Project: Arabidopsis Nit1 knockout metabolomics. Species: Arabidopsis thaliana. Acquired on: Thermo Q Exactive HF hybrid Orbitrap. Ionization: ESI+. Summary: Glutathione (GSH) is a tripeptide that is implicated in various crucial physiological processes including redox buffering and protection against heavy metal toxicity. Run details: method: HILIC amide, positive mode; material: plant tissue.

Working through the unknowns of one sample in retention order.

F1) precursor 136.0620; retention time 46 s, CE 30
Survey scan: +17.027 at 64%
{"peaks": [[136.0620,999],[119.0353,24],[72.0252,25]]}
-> Composition C5H6N5+; not identified further.

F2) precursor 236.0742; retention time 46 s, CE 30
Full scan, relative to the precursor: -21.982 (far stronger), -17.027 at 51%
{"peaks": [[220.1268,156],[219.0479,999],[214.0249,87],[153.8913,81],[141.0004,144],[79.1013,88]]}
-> [M+NH4]+ of C12H10O2S; a weak lead is Diphenylsulfone, O=S(=O)(c1ccccc1)c1ccccc1 or something close to it.
Peaks: 141.0004 C6H5O2S+ (loss of C6H9N); 219.0479 C12H11O2S+ (loss of NH3)
Candidates for C12H10O2S [M+NH4]+, with the chance of each: Diphenylsulfone, O=S(=O)(c1ccccc1)c1ccccc1, p=0.34; not listed, p=0.66

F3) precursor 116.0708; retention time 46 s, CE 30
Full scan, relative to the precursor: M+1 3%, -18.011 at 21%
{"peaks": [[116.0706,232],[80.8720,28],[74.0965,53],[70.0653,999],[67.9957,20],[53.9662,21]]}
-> Ion C5H10NO2+, likely [M+H]+ of C5H9NO2; structure open. Class: Carboxylic acids and derivatives.
Peaks: 70.0653 C4H8N+ (loss of CH2O2); 116.0706 C5H10NO2+ precursor
Candidates for C5H9NO2 [M+H]+, with the chance of each: Proline, O=C(O)C1CCCN1, p=0.39; not listed, p=0.61

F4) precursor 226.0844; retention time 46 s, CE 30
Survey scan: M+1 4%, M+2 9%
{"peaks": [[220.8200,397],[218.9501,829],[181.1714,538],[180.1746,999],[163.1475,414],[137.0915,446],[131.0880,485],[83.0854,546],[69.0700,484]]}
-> Composition C9H17KNO3+; not identified further. Another ion of the same compound would help confirm this.

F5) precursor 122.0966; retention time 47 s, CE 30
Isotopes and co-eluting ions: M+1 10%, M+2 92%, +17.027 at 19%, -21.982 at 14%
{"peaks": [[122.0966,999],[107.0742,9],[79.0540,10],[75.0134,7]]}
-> Composition C8H12N+; not identified further.

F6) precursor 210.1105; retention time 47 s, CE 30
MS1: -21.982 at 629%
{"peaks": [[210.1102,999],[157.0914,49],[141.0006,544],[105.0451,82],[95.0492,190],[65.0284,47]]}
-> Composition C9H17NNaO3+; not identified further. Another ion of the same compound would help confirm this.

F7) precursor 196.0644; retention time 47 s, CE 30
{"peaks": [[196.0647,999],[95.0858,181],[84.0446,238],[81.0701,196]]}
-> Likely MES, O=S(=O)(O)CCN1CCOCC1 (C6H13NO4S, [M+H]+). This scan alone may not settle the call. The spectrum may be mixed.
Peaks: 81.0701 C6H9+; 84.0446 C4H6NO+; 196.0647 C6H14NO4S+ precursor
Candidates for C6H13NO4S [M+H]+, with the chance of each: MES, O=S(=O)(O)CCN1CCOCC1, p=0.88; not listed, p=0.12

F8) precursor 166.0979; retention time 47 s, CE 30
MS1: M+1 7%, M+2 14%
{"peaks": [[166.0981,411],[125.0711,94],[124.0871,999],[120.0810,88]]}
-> Ion C8H12N3O+, likely [M+H]+ of C8H11N3O; structure open.
Peaks: 124.0871 C6H10N3+ (loss of C2H2O); 125.0711 C6H9N2O+ (loss of C2H3N); 166.0981 C8H12N3O+ precursor

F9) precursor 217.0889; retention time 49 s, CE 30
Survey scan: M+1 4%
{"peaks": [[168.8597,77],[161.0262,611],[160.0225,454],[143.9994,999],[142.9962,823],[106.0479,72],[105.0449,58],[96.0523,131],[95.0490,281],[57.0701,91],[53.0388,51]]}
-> Probably not a sample metabolite as such: magnesium adduct ion, MgC4H16N3O4Na+.

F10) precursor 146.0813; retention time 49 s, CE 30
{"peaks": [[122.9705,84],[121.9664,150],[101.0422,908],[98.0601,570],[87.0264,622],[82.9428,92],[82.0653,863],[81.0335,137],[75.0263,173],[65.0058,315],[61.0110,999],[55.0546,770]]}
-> Composition C6H12NO3+; not identified further. The spectrum may be mixed.

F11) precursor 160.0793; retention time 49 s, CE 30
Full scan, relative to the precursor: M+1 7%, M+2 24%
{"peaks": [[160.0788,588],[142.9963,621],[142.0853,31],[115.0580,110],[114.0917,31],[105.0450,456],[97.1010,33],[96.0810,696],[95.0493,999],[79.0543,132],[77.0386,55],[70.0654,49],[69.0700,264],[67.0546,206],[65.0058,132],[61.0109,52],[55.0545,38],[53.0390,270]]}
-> [M+H]+ of C7H13NOS; a weak lead is 6-methylsulfinylhexanenitrile, C[S+]([O-])CCCCCC#N or something close to it.
Peaks: 53.0390 C4H5+; 61.0109 C2H5S+ (loss of C5H9NO); 65.0058 CH5OS+ (loss of C6H9N); 67.0546 C5H7+ (loss of C2H7NOS); 69.0700 C5H9+ (loss of C2H5NOS); 70.0654 C4H8N+ (loss of C3H6OS); 77.0386 C6H5+ (loss of CH9NOS); 79.0543 C6H7+ (loss of CH7NOS); 95.0493 C6H7O+ (loss of CH7NS); 96.0810 C6H10N+ (loss of CH4OS); 115.0580 C6H11S+ (loss of CH3NO); 160.0788 C7H14NOS+ precursor
Candidates for C7H13NOS [M+H]+, with the chance of each: 6-methylsulfinylhexanenitrile, C[S+]([O-])CCCCCC#N, p=0.37; 6-(methylthio)hexanenitrile oxide, CSCCCCCC#[N+][O-], p=0.07; not listed, p=0.56

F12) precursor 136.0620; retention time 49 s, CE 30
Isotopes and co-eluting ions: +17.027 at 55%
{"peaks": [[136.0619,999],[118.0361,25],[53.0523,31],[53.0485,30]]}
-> Best ion formula, uncertain: C5H6N5+.

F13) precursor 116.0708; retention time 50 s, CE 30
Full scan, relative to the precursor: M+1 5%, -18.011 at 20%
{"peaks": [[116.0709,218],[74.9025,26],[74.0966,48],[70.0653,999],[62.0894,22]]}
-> Ion C5H10NO2+, likely [M+H]+ of C5H9NO2; structure open. Class: Carboxylic acids and derivatives.
Peaks: 70.0653 C4H8N+ (loss of CH2O2); 116.0709 C5H10NO2+ precursor
Candidates for C5H9NO2 [M+H]+, with the chance of each: Proline, O=C(O)C1CCCN1, p=0.41; not listed, p=0.59

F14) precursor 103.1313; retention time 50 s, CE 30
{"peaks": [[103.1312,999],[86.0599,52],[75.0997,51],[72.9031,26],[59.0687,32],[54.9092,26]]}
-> Composition C6H16N+; not identified further. What was isolated is the M+1 isotope of that ion.

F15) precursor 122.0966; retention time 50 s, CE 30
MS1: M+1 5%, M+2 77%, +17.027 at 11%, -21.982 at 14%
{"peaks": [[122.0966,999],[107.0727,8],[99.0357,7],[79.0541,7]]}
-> Ion C8H12N+, likely [M+H]+ of C8H11N; structure open.
Peaks: 79.0541 C6H7+ (loss of C2H5N); 107.0727 C7H9N+•; 122.0966 C8H12N+ precursor
Candidates for C8H11N [M+H]+, with the chance of each: 2,3-Xylidine, Cc1cccc(N)c1C, p=0.30; 2,5-Xylidine, Cc1ccc(C)c(N)c1, p=0.11; 3,5-Xylidine, Cc1cc(C)cc(N)c1, p=0.10; 2,4,6-Trimethylpyridine, Cc1cc(C)nc(C)c1, p=0.07; 2,4-Dimethylaniline, Cc1ccc(N)c(C)c1, p=0.07; not listed, p=0.35

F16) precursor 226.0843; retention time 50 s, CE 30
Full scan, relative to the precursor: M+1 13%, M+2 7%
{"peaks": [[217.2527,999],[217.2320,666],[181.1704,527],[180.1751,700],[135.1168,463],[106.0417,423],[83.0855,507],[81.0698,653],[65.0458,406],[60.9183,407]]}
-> Composition C9H17KNO3+; not identified further. Another ion of the same compound would help confirm this.

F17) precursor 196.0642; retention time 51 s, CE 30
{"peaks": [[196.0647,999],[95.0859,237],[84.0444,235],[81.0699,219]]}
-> Ion C6H14NO4S+, likely [M+H]+ of C6H13NO4S; structure open. This scan alone may not settle the call. The spectrum may be mixed.
Peaks: 81.0699 C6H9+; 84.0444 C4H6NO+; 196.0647 C6H14NO4S+ precursor
Candidates for C6H13NO4S [M+H]+, with the chance of each: MES, O=S(=O)(O)CCN1CCOCC1, p=0.10; not listed, p=0.90

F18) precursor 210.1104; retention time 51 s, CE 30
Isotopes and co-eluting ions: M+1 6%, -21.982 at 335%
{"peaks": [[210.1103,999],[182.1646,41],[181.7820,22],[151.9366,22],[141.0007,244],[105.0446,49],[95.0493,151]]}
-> Composition C9H17NNaO3+; not identified further. Another ion of the same compound would help confirm this.

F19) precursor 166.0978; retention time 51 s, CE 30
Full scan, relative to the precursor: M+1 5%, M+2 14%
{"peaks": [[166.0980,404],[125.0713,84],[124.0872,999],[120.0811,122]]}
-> Ion C8H12N3O+, likely [M+H]+ of C8H11N3O; structure open.
Peaks: 124.0872 C6H10N3+ (loss of C2H2O); 125.0713 C6H9N2O+ (loss of C2H3N); 166.0980 C8H12N3O+ precursor

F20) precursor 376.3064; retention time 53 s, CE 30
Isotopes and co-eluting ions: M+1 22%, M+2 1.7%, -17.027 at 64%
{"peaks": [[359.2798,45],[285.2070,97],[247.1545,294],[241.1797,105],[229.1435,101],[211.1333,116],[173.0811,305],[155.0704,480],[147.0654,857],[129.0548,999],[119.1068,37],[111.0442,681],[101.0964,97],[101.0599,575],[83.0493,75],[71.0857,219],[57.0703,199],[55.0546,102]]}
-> [M+NH4]+ of C20H38O5; a weak lead is 1-O-(2-butoxyethyl) 6-O-(2-ethylhexyl) hexanedioate, CCCCOCCOC(=O)CCCCC(=O)OCC(CC)CCCC or something close to it.
Peaks: 55.0546 C4H7+; 57.0703 C4H9+; 71.0857 C5H11+; 83.0493 C5H7O+; 101.0599 C5H9O2+; 101.0964 C6H13O+; 111.0442 C6H7O2+; 129.0548 C6H9O3+; 147.0654 C6H11O4+; 155.0704 C8H11O3+; 173.0811 C8H13O4+; 247.1545 C12H23O5+; 359.2798 C20H39O5+ (loss of NH3)
Candidates for C20H38O5 [M+NH4]+, with the chance of each: 1-O-(2-butoxyethyl) 6-O-(2-ethylhexyl) hexanedioate, CCCCOCCOC(=O)CCCCC(=O)OCC(CC)CCCC, p=0.34; 6-O-(2-butoxyethyl) 1-O-octyl hexanedioate, CCCCCCCCOC(=O)CCCCC(=O)OCCOCCCC, p=0.25; not listed, p=0.41

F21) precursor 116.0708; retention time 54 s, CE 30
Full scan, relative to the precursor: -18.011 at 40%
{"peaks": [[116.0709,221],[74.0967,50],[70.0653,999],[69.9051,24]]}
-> Ion C5H10NO2+, likely [M+H]+ of C5H9NO2; structure open.
Peaks: 70.0653 C4H8N+ (loss of CH2O2); 116.0709 C5H10NO2+ precursor
Candidates for C5H9NO2 [M+H]+, with the chance of each: Proline, O=C(O)C1CCCN1, p=0.36; not listed, p=0.64

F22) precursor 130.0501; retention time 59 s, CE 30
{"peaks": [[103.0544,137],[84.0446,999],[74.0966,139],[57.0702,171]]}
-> Composition C5H8NO3+; not identified further. The spectrum may be mixed.
Peaks: 84.0446 C4H6NO+ (loss of CH2O2)
Candidates, with the chance of each: glutamic acid, NC(CCC(=O)O)C(=O)O as [M+H-H2O]+, p=0.30; Pyroglutamic acid, O=C1CCC(C(=O)O)N1 as [M+H]+, p=0.03; not listed, p=0.67

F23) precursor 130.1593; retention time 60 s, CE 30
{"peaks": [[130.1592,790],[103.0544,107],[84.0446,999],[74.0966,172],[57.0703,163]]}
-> Composition C8H20N+; not identified further. The spectrum may be mixed.

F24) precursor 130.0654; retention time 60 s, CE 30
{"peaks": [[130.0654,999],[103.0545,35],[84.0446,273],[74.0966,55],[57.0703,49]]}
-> Best ion formula, uncertain: C9H8N+. This scan alone may not settle the call. The spectrum may be mixed.

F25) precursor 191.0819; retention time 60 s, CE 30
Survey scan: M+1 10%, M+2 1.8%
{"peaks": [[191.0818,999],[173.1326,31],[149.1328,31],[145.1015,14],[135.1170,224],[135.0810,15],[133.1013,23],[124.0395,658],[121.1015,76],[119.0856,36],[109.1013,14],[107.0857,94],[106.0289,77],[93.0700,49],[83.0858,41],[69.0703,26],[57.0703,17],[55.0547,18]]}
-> Ion C10H11N2O2+, likely [M+H]+ of C10H10N2O2; structure open.
Peaks: 93.0700 C7H9+ (loss of C3H2N2O2); 106.0289 C6H4NO+ (loss of C4H7NO); 107.0857 C8H11+ (loss of C2N2O2); 119.0856 C9H11+ (loss of CN2O2); 124.0395 C6H6NO2+ (loss of C4H5N); 191.0818 C10H11N2O2+ precursor
Candidates for C10H10N2O2 [M+H]+, with the chance of each: N#CCCCOC(=O)c1cccnc1 (in silico), p=0.18; not listed, p=0.82
